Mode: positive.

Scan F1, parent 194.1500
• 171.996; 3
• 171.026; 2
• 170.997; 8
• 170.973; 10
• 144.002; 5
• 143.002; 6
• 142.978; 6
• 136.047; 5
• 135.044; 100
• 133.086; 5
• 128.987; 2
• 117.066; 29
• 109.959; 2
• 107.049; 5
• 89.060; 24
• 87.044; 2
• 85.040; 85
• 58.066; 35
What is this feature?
No formula scored well. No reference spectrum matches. Elutes at 0.4 min.

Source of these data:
Instrument: Q Exactive
Preparation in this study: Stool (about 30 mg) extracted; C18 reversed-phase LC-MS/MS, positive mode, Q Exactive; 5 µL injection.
Sample metadata: run type: standard; material: standard mix; method: C18 reversed-phase, positive mode, Q Exactive
Title: SEED - Hyperbaric
